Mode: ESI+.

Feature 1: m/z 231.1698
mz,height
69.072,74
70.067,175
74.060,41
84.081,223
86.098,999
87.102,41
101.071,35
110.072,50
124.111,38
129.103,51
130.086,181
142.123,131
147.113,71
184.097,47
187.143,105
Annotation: The ion is C11H23N2O3+. A better scan would help confirm this. Observed at 168 s.

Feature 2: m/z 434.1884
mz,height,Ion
120.080,292,
127.086,77,C6H11N2O+
129.099,78,
129.139,69,C7H17N2+
137.046,365,
151.084,87,
152.057,580,
166.085,127,
167.090,77,
169.097,345,C8H13N2O2+
174.038,73,C4H6N4O4+•
201.070,162,
210.050,83,C8H8N3O4+
235.057,91,
240.172,130,
257.199,115,
267.176,87,C14H25N3S+•
269.110,86,
272.139,81,
289.166,139,
306.131,137,C12H24N3O2S2+ (C5H8N2O2 lost)
323.158,142,
369.108,114,
374.166,157,C15H28N5O2S2+ (C2H4O2 lost)
391.090,110,
392.177,227,C15H30N5O3S2+ (C2H2O lost)
416.182,123,
434.190,999,C17H32N5O4S2+ precursor
Annotation: Ion C17H32N5O4S2+, likely [M+H]+ of C17H31N5O4S2; structure open. A better scan would help confirm this. Estimated probability 0.79. Observed at 77 s.

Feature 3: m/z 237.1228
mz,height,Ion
84.081,121,C5H10N+ (C7H7NO3 lost)
86.097,43,C5H12N+ (C7H5NO3 lost)
103.055,101,C8H7+ (C4H10N2O3 lost)
110.070,99,
120.081,999,
121.084,120,
129.103,44,
130.084,75,
131.049,35,
132.082,33,
141.103,49,C7H13N2O+ (C5H4O2 lost)
147.112,48,
156.076,32,
166.086,164,C9H12NO2+ (C3H5NO lost)
Annotation: Ion C12H17N2O3+, likely [M+H]+ of C12H16N2O3; structure open. A better scan would help confirm this. Estimated probability 0.91. Observed at 169 s.
Candidates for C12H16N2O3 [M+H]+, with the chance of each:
  Ala-phe, CC(N)C(=O)NC(Cc1ccccc1)C(=O)O (10%)
  something else (90%)

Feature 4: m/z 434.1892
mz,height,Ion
72.082,61,
86.097,48,C5H12N+
120.081,45,
127.087,119,C6H11N2O+
151.086,49,C8H11N2O+
159.059,92,C6H11N2OS+
168.114,44,C8H14N3O+
169.096,368,C8H13N2O2+
170.096,43,C12H12N+
183.114,85,
201.068,254,C6H11N5OS+•
202.073,57,
203.067,50,C8H15N2S2+
235.058,45,
239.188,48,
257.194,58,
266.097,46,C14H18O3S+•
272.143,91,C12H22N3O2S+ (C5H10N2O2S lost)
289.165,73,
304.115,46,C12H22N3O2S2+ (C5H10N2O2 lost)
306.132,85,
323.157,147,C12H27N4O2S2+ (C5H5NO2 lost)
374.165,88,
392.180,205,
393.180,46,
416.173,98,
417.182,49,
434.189,999,C17H32N5O4S2+ precursor
Annotation: Ion C17H32N5O4S2+, likely [M+H]+ of C17H31N5O4S2; structure open. A better scan would help confirm this. Estimated probability 0.77. Observed at 83 s.

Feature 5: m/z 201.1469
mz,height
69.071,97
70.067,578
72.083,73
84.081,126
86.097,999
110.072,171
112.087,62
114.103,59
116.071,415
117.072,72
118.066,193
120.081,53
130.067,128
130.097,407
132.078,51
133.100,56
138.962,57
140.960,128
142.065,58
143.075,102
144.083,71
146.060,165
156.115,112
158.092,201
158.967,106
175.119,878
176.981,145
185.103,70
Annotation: Fragments with one fitting formula: 158.092 C6H12N3O2+, 130.097 C5H12N3O+, 112.087 C5H10N3+. Observed at 165 s.

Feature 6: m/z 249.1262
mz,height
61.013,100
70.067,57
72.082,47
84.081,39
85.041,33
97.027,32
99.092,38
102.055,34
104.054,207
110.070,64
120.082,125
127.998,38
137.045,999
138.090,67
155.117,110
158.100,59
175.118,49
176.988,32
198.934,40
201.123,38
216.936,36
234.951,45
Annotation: Fragments with one fitting formula: 155.117 C8H15N2O+. Observed at 156 s.

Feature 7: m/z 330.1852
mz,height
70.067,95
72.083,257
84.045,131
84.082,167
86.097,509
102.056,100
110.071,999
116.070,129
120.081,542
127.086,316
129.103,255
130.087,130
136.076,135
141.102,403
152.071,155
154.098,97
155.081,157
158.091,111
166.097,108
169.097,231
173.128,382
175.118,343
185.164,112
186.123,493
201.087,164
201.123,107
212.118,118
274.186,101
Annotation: Fragments with one fitting formula: 173.128 C8H17N2O2+, 166.097 C8H12N3O+, 155.081 C7H11N2O2+, 152.071 C8H10NO2+, 141.102 C7H13N2O+, 136.076 C8H10NO+, 130.087 C6H12NO2+, 129.103 C6H13N2O+, 110.071 C5H8N3+. Possible markers: 110.071 (histidine immonium). Observed at 175 s.

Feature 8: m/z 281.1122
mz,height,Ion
70.066,51,C4H8N+
74.062,40,
84.044,79,C4H6NO+ (C9H11NO4 lost)
103.055,76,
104.054,101,
120.081,999,
121.082,73,
130.086,51,C6H12NO2+ (C7H5NO3 lost)
133.031,45,
135.030,69,
136.077,45,
150.058,40,
152.056,218,C4H10NO5+ (C9H7N lost)
158.061,33,
168.065,51,C8H10NO3+ (C5H7NO2 lost)
Annotation: Ion C13H17N2O5+, likely [M+H]+ of C13H16N2O5; structure open. Estimated probability 0.72. Observed at 81 s.
Candidates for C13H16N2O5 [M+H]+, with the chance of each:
  H-phe-asp-oh, NC(Cc1ccccc1)C(=O)NC(CC(=O)O)C(=O)O (46%)
  something else (54%)

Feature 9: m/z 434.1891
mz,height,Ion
72.082,75,
86.097,44,C5H12N+
120.079,75,
127.087,145,C6H11N2O+
137.043,101,
151.086,58,C8H11N2O+
152.057,286,
159.058,82,C6H11N2OS+
169.097,415,C8H13N2O2+
174.038,81,C4H6N4O4+•
198.162,52,
201.067,253,C6H11N5OS+•
202.071,62,
235.059,65,C10H9N3O4+•
240.173,46,
257.199,162,
272.142,84,C12H22N3O2S+ (C5H10N2O2S lost)
289.165,85,
301.992,52,
306.133,89,
323.160,86,
374.165,68,
375.157,46,
392.180,198,
393.183,49,
416.178,103,C17H30N5O3S2+ (H2O lost)
417.159,47,
434.187,999,C17H32N5O4S2+ precursor
Annotation: Ion C17H32N5O4S2+, likely [M+H]+ of C17H31N5O4S2; structure open. A better scan would help confirm this. Estimated probability 0.75. Observed at 78 s.

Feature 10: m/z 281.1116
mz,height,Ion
70.065,51,C4H8N+
74.060,36,
84.046,71,
103.054,99,C8H7+ (C5H10N2O5 lost)
104.052,46,
120.081,999,
121.085,52,
123.043,47,C7H7O2+ (C6H10N2O3 lost)
133.032,72,
135.031,57,
136.075,130,C8H10NO+ (C5H7NO4 lost)
152.056,372,
153.042,34,
165.054,43,C9H9O3+ (C4H8N2O2 lost)
Annotation: Ion C13H17N2O5+, likely [M+H]+ of C13H16N2O5; structure open. Estimated probability 0.72. Observed at 74 s.
Candidates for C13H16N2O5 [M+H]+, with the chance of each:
  H-phe-asp-oh, NC(Cc1ccccc1)C(=O)NC(CC(=O)O)C(=O)O (46%)
  something else (54%)

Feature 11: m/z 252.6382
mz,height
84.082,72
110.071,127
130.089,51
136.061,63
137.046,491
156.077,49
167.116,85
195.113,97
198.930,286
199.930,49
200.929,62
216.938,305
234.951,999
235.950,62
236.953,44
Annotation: Likely inorganic or metal-containing ion. Estimated probability 0.80. Observed at 94 s.

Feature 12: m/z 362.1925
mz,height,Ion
72.084,89,
74.061,71,
84.046,187,
84.082,232,
86.097,999,C5H12N+
102.055,407,C4H8NO2+
110.072,263,C5H8N3+
116.071,102,C5H10NO2+
120.066,381,
129.102,280,C6H13N2O+
130.052,121,C8H6N2+•
130.087,152,C6H12NO2+
136.065,101,
142.087,123,C7H12NO2+
146.060,240,C9H8NO+
147.113,189,C6H15N2O2+
156.076,78,C6H10N3O2+
158.092,99,C6H12N3O2+
159.089,110,
175.118,151,
185.091,120,C8H13N2O3+ (C7H15NO4 lost)
188.071,800,C11H10NO2+ (C4H18N2O5 lost)
205.097,231,
213.086,296,C9H13N2O4+ (C6H15NO3 lost)
215.139,471,C10H19N2O3+ (C5H9NO4 lost)
231.096,515,C9H15N2O5+ (C6H13NO2 lost)
243.132,105,
344.191,221,
Annotation: Ion C15H28N3O7+, likely [M+H]+ of C15H27N3O7; structure open. A better scan would help confirm this. Estimated probability 0.90. Observed at 170 s.
Candidates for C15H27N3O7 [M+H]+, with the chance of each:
  Thr-Glu-Leu, CC(C)CC(NC(=O)C(CCC(=O)O)NC(=O)C(N)C(C)O)C(=O)O (13%)
  Thr-Glu-Ile, CCC(C)C(NC(=O)C(CCC(=O)O)NC(=O)C(N)C(C)O)C(=O)O (12%)
  something else (75%)

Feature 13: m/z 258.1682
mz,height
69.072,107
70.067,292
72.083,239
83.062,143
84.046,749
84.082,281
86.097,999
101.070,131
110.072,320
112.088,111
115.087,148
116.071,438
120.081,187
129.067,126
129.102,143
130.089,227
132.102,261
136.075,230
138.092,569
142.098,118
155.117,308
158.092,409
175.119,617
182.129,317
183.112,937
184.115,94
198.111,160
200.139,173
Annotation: Best ion formula, uncertain: C13H24NO4+. This spectrum alone may not be enough to confirm it. Observed at 176 s.

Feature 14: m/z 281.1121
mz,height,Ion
70.065,36,
74.061,36,
84.044,60,C4H6NO+ (C9H11NO4 lost)
86.099,45,
103.054,80,C8H7+ (C5H10N2O5 lost)
104.053,51,
110.036,31,
120.081,999,
121.083,70,
123.044,60,C7H7O2+ (C6H10N2O3 lost)
129.099,32,
133.031,50,
135.030,112,C7H5NO2+•
136.074,169,
150.058,39,
152.057,723,
153.042,39,
165.055,102,C9H9O3+ (C4H8N2O2 lost)
182.080,42,
Annotation: Best ion formula, uncertain: C13H17N2O5+. A better scan would help confirm this. Estimated probability 0.72. Observed at 72 s.
Candidates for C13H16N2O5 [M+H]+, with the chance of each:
  H-phe-asp-oh, NC(Cc1ccccc1)C(=O)NC(CC(=O)O)C(=O)O (29%)
  something else (71%)

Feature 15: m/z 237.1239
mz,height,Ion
103.054,120,C8H7+ (C4H10N2O3 lost)
107.050,40,
110.072,75,
120.081,999,
121.079,57,
134.940,33,
168.923,52,
186.937,57,
198.930,113,
200.931,50,
216.939,136,
218.940,57,
234.951,395,
Annotation: Ion C12H17N2O3+, likely [M+H]+ of C12H16N2O3; structure open. A better scan would help confirm this. Estimated probability 0.74. Observed at 148 s.

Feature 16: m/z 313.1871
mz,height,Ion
70.067,196,
72.082,56,
83.063,52,
84.046,128,
84.082,320,
86.097,109,C5H12N+
93.046,75,
102.056,142,C4H8NO2+
110.072,999,C5H8N3+
120.082,126,
129.103,199,C6H13N2O+ (C8H12N2O3 lost)
130.066,50,C9H8N+ (C5H17N3O4 lost)
130.087,273,
136.074,84,
138.066,90,C6H8N3O+ (C8H17NO3 lost)
138.091,48,C8H12NO+ (C6H13N3O3 lost)
147.112,124,C6H15N2O2+ (C8H10N2O2 lost)
156.076,57,C6H10N3O2+ (C8H15NO2 lost)
164.118,519,C9H14N3+ (C5H11NO4 lost)
165.120,59,
171.115,48,
175.117,83,
192.111,54,
209.139,586,C10H17N4O+ (C4H8O3 lost)
215.139,216,C10H19N2O3+ (C4H6N2O lost)
217.117,102,
237.136,180,C13H19NO3+•
258.144,65,C11H20N3O4+ (C3H5N lost)
Annotation: Best ion formula, uncertain: C14H25N4O4+. This ion alone may not settle the call. Estimated probability 0.55. Observed at 165 s.

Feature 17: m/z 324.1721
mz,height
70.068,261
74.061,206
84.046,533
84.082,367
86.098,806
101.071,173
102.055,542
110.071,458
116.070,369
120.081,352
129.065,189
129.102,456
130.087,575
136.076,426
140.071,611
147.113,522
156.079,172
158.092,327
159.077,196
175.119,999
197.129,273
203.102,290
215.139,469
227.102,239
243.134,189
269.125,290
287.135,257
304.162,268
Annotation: Fragments with one fitting formula: 158.092 C6H12N3O2+, 147.113 C6H15N2O2+, 136.076 C8H10NO+, 129.102 C6H13N2O+, 129.065 C5H9N2O2+, 110.071 C5H8N3+, 102.055 C4H8NO2+, 101.071 C4H9N2O+. Possible markers: 136.076 (tyrosine immonium), 110.071 (histidine immonium). Observed at 170 s.

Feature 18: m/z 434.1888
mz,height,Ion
112.038,34,
112.112,43,C7H14N+
127.087,150,C6H11N2O+
151.087,53,C8H11N2O+
159.059,77,C6H11N2OS+
169.097,428,C8H13N2O2+
170.100,38,
183.111,72,C7H13N5O+•
198.160,39,C10H20N3O+
201.068,333,C6H11N5OS+•
202.072,35,
215.082,48,
235.054,67,
240.169,84,
257.198,98,C12H25N4O2+ (C5H7NO2S2 lost)
266.096,35,
267.179,34,
272.143,95,C12H22N3O2S+ (C5H10N2O2S lost)
289.168,84,C12H25N4O2S+ (C5H7NO2S lost)
304.113,38,C12H22N3O2S2+ (C5H10N2O2 lost)
306.130,56,C12H24N3O2S2+ (C5H8N2O2 lost)
323.158,201,C12H27N4O2S2+ (C5H5NO2 lost)
374.167,69,C15H28N5O2S2+ (C2H4O2 lost)
392.179,206,C15H30N5O3S2+ (C2H2O lost)
393.181,54,
416.177,72,C17H30N5O3S2+ (H2O lost)
417.165,46,
434.189,999,C17H32N5O4S2+ precursor
Annotation: Ion C17H32N5O4S2+, likely [M+H]+ of C17H31N5O4S2; structure open. Class: Carboxylic acids and derivatives. Estimated probability 0.83. Observed at 109 s.

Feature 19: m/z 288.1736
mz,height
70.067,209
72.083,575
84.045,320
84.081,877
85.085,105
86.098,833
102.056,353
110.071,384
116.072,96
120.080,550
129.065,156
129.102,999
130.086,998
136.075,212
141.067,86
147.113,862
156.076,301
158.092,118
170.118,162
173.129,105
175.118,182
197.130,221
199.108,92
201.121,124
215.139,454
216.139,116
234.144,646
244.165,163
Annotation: Fragments with one fitting formula: 158.092 C6H12N3O2+, 156.076 C6H10N3O2+, 147.113 C6H15N2O2+, 130.086 C6H12NO2+, 129.102 C6H13N2O+, 129.065 C5H9N2O2+, 110.071 C5H8N3+, 84.081 C5H10N+. Possible markers: 110.071 (histidine immonium), 84.081 (lysine or pipecolate immonium). Formula candidates: C13H26N3O2S+ (score 0.18, explains 51%). Observed at 175 s.

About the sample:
Source: Mus musculus
MS platform: maXis
Preparation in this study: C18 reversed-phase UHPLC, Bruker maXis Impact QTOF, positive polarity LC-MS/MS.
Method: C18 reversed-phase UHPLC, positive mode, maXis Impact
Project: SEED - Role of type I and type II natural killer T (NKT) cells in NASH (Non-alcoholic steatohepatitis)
Tags: metabolomics, Non-alcoholic steatohepatitis
